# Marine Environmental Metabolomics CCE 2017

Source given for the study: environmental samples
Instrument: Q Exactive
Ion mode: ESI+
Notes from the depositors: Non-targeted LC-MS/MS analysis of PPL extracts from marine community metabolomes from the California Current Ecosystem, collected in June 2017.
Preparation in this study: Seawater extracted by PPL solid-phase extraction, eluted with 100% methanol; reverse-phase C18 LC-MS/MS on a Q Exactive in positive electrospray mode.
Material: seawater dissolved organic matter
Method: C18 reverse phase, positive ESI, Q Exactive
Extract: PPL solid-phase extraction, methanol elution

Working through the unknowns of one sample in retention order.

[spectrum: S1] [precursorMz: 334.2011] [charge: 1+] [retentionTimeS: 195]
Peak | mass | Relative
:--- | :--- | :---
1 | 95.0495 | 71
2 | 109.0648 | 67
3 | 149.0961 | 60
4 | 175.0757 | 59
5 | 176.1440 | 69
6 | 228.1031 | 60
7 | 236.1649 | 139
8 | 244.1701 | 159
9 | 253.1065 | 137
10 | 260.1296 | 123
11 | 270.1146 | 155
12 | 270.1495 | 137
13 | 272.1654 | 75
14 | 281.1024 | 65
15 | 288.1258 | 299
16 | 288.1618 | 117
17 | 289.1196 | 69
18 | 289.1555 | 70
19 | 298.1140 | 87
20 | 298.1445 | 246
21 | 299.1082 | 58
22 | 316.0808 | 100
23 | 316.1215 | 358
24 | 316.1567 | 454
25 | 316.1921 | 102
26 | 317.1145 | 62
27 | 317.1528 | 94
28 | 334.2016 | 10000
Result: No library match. Formula: undetermined. By mass alone: 149.0961 C10H13O+, 109.0648 C7H9O+, 95.0495 C6H7O+.

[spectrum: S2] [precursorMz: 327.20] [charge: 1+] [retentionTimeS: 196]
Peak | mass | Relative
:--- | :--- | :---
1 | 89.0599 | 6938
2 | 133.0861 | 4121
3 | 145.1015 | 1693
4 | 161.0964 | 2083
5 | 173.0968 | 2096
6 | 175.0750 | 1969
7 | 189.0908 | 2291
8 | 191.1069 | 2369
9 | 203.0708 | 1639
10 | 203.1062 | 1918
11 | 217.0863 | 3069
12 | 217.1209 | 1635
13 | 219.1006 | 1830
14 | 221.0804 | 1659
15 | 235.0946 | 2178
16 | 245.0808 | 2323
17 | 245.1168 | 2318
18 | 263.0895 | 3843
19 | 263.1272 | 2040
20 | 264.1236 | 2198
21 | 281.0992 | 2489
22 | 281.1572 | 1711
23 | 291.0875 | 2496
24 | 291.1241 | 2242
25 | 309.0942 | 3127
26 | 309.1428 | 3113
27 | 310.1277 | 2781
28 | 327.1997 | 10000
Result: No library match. Formula: undetermined. By mass alone: 133.0861 C6H13O3+, 89.0599 C4H9O2+.

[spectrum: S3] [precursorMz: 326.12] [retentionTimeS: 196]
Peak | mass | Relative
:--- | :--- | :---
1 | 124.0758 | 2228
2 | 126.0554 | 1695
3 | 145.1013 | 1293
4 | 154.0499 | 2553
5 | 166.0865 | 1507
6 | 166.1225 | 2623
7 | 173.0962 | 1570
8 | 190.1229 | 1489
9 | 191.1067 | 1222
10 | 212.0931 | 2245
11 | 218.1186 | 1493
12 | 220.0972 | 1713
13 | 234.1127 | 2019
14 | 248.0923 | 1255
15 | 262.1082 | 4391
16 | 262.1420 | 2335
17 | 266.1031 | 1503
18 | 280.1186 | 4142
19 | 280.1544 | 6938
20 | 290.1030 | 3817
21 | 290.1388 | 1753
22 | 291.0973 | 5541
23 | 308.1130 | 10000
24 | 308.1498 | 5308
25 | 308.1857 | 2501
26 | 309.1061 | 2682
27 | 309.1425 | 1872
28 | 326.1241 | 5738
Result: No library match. Formula: undetermined. By mass alone: 166.1225 C10H16NO+, 166.0865 C9H12NO2+, 154.0499 C7H8NO3+, 126.0554 C6H8NO2+, 124.0758 C7H10NO+.

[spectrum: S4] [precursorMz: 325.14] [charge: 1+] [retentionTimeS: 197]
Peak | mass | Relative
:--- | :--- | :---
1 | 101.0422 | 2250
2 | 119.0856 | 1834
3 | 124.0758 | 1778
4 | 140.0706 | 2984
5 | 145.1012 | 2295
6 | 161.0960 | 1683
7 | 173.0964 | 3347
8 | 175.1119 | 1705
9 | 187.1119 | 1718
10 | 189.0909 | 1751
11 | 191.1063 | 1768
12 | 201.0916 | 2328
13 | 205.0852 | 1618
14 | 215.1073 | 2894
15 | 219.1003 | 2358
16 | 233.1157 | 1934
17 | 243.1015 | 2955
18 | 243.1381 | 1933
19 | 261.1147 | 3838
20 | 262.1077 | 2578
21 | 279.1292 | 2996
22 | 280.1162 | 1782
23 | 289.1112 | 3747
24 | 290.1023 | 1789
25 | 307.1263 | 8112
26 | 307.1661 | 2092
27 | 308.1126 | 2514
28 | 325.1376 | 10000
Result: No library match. Formula: undetermined. By mass alone: 140.0706 C7H10NO2+, 124.0758 C7H10NO+, 119.0856 C9H11+.

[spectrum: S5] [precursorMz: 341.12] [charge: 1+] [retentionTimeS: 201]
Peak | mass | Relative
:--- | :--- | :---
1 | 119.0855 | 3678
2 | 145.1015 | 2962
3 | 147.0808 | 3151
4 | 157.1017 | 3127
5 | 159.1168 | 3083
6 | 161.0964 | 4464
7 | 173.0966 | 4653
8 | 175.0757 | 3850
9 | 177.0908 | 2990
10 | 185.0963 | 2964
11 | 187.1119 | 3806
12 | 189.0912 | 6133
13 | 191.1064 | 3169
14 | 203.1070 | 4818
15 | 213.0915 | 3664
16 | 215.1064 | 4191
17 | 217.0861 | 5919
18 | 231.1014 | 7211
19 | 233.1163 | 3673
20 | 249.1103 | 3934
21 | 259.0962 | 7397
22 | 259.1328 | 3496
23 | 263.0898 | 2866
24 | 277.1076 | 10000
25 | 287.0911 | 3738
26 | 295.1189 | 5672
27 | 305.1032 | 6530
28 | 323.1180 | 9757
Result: Reads as calcium adduct ion (CaC14H25N2O3S+). (p = 0.59)

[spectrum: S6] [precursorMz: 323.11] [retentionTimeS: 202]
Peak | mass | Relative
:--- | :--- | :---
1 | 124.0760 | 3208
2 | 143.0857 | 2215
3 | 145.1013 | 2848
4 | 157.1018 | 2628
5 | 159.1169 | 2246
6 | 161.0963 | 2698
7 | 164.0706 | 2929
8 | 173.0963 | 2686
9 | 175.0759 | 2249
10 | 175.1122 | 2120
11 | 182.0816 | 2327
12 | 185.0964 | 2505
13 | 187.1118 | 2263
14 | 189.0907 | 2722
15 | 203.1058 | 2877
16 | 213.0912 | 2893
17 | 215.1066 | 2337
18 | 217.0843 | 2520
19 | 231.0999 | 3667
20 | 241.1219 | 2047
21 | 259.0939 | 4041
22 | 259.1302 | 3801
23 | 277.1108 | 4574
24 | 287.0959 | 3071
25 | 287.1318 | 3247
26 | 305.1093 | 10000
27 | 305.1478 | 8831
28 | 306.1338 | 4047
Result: Reads as calcium adduct ion (CaC14H23N2O2S+). (p = 0.55)

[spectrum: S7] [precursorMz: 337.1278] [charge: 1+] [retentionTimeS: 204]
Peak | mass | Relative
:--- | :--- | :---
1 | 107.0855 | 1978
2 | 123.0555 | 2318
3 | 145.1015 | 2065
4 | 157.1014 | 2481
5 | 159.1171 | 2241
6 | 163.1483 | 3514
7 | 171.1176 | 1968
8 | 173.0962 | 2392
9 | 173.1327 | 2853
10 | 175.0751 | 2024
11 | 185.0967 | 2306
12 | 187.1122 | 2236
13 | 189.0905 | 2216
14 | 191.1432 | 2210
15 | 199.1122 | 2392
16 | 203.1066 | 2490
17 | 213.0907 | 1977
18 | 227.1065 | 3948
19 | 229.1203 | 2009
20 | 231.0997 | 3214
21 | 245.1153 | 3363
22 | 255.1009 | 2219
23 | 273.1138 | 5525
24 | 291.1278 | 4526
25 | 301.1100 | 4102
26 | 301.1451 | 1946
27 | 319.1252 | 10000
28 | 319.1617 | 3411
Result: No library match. Formula: undetermined. By mass alone: 173.1327 C13H17+, 163.1483 C12H19+, 159.1171 C12H15+, 123.0555 C6H7N2O+, 107.0855 C8H11+.

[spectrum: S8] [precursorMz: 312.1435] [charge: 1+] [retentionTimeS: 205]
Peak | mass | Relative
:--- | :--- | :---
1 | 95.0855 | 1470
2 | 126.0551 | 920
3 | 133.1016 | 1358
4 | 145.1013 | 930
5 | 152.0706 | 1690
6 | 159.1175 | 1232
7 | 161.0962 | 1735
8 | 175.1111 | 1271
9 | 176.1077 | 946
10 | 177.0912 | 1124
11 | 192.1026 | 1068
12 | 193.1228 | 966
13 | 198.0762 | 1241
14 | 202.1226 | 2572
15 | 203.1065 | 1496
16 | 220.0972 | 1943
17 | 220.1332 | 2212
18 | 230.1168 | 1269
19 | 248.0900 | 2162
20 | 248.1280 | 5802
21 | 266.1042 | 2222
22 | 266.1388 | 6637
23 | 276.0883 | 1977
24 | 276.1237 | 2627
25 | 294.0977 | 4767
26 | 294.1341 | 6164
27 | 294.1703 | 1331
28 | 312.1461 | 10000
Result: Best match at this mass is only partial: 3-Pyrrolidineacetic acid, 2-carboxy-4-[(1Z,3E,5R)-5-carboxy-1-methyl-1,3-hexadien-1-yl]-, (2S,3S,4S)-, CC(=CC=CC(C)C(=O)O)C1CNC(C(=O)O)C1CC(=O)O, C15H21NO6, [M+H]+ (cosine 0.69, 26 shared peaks). Formula: undetermined. By mass alone: 159.1175 C12H15+, 152.0706 C8H10NO2+, 133.1016 C10H13+, 126.0551 C6H8NO2+, 95.0855 C7H11+.

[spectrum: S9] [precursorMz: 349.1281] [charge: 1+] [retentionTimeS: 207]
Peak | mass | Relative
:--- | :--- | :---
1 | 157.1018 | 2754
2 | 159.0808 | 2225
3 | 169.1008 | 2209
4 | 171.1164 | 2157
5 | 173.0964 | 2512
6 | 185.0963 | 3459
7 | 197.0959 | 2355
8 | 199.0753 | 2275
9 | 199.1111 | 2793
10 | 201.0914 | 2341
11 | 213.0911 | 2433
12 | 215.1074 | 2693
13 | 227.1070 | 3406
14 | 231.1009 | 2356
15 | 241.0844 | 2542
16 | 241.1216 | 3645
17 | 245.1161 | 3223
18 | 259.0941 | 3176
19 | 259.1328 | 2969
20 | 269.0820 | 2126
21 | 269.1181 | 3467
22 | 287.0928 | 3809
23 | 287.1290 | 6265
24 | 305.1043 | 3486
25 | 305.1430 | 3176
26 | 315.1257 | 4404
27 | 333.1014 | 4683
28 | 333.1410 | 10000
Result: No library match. Formula: undetermined. By mass alone: 171.1164 C13H15+, 169.1008 C13H13+.

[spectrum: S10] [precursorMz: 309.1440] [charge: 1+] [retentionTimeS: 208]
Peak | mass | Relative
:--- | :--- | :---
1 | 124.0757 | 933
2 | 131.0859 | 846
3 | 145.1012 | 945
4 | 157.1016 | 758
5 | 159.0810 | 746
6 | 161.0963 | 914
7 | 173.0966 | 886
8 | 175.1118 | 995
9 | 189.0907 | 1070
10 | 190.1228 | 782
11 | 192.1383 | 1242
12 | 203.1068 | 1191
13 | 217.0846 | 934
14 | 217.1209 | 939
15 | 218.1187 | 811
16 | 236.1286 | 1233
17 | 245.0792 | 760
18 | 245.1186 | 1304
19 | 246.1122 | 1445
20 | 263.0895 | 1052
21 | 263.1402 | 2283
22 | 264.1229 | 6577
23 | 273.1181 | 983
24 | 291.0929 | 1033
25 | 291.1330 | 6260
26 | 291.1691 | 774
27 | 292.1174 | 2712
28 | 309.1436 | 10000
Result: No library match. Formula: undetermined. By mass alone: 131.0859 C10H11+, 124.0757 C7H10NO+.

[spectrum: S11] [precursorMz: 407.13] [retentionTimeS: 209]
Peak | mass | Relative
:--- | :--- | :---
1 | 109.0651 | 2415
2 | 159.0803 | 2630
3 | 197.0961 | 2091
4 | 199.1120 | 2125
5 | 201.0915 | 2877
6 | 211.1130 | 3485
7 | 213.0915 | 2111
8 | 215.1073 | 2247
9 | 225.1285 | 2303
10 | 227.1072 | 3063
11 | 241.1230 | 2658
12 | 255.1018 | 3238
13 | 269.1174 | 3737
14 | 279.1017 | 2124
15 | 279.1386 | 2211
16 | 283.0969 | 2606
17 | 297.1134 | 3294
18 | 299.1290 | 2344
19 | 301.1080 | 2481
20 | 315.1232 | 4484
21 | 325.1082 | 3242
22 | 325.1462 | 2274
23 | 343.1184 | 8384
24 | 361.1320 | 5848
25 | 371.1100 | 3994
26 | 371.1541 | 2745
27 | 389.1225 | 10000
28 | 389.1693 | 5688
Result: Reads as calcium adduct ion (CaC18H27N2O4S+). (p = 0.73)

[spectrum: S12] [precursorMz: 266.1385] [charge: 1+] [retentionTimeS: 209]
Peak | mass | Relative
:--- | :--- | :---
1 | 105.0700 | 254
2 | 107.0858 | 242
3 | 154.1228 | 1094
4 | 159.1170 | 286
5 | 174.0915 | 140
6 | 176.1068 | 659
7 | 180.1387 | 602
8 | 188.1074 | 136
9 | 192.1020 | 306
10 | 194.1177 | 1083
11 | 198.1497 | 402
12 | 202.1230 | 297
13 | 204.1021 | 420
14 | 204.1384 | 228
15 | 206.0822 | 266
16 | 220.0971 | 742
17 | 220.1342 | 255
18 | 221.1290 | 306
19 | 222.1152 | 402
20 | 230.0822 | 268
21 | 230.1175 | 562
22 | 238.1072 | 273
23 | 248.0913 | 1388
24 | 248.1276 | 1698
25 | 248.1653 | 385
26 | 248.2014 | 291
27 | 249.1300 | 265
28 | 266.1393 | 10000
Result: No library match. Formula: undetermined. By mass alone: 159.1170 C12H15+, 154.1228 C9H16NO+, 107.0858 C8H11+, 105.0700 C8H9+.

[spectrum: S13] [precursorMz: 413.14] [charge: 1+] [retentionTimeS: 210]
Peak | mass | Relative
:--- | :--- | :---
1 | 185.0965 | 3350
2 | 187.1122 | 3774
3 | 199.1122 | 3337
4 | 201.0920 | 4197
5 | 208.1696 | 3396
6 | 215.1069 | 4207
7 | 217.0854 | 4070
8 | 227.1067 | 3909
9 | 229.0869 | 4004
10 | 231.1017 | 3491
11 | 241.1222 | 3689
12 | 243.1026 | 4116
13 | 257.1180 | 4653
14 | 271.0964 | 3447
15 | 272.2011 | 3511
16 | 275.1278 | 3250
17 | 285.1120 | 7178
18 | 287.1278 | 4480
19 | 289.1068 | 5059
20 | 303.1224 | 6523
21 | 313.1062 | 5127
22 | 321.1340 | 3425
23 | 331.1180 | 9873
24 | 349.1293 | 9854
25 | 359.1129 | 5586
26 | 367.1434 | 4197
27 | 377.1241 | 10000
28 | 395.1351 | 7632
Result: Reads as calcium adduct ion (CaC14H31NO8S+). (p = 0.86)

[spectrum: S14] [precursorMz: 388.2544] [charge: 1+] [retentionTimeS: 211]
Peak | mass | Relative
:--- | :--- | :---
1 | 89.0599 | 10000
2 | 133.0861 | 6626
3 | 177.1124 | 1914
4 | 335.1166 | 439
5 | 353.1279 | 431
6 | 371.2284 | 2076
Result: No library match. Formula: undetermined. By mass alone: 133.0861 C6H13O3+, 89.0599 C4H9O2+.

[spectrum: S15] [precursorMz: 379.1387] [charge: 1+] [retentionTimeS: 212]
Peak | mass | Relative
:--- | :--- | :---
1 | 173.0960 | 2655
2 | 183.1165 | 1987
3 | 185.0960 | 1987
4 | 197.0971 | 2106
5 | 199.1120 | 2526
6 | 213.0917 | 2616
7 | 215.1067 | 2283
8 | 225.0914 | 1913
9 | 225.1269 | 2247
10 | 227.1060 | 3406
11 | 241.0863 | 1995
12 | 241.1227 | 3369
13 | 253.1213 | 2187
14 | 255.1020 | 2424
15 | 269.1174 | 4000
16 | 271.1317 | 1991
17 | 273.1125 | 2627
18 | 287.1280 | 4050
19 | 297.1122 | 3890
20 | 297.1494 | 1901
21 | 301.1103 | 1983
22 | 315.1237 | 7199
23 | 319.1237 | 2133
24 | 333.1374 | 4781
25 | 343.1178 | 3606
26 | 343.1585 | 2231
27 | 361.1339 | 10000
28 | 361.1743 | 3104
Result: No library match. Formula: undetermined.

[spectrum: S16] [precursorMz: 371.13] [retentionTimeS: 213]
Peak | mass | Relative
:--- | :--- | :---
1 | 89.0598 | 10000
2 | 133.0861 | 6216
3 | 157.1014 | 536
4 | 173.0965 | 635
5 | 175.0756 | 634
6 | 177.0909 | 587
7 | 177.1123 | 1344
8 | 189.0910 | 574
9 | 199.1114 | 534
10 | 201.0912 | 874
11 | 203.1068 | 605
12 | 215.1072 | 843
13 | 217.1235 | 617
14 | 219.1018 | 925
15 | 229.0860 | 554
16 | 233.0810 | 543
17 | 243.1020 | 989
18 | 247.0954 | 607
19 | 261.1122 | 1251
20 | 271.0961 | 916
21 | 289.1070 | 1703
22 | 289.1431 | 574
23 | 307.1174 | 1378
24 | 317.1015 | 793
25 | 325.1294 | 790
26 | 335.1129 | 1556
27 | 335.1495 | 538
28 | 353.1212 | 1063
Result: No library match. Formula: undetermined. By mass alone: 133.0861 C6H13O3+, 89.0598 C4H9O2+.

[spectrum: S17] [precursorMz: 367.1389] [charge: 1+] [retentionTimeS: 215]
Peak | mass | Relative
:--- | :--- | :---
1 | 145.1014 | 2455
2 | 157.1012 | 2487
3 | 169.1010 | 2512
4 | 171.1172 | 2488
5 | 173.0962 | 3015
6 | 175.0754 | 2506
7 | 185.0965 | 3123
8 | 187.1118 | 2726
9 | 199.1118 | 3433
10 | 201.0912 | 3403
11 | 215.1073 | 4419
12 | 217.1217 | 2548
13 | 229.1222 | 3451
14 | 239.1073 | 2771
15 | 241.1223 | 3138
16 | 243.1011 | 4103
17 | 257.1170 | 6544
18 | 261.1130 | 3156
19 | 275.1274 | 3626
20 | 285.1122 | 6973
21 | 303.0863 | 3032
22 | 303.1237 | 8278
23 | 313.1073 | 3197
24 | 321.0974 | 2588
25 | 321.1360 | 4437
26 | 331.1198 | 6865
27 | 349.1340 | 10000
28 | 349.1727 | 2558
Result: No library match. Formula: undetermined. By mass alone: 171.1172 C13H15+, 169.1010 C13H13+.

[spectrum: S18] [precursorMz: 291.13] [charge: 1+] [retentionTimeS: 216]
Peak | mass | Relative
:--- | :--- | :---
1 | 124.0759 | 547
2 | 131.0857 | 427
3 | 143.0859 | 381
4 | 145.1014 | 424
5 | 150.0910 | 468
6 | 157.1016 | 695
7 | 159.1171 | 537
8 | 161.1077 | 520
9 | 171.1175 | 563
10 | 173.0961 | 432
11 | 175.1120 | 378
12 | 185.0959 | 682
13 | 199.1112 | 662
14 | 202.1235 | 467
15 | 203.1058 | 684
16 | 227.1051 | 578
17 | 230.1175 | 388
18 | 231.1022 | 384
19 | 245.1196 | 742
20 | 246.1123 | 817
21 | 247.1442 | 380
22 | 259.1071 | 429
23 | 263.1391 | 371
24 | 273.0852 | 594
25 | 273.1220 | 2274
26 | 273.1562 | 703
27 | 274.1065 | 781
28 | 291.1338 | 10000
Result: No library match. Formula: undetermined. By mass alone: 161.1077 C10H13N2+, 150.0910 C9H12NO+, 131.0857 C10H11+, 124.0759 C7H10NO+.

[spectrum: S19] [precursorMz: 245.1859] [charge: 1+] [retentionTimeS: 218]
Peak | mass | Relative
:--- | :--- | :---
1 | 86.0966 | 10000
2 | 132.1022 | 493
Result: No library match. Formula: undetermined. By mass alone: 86.0966 C5H12N+.
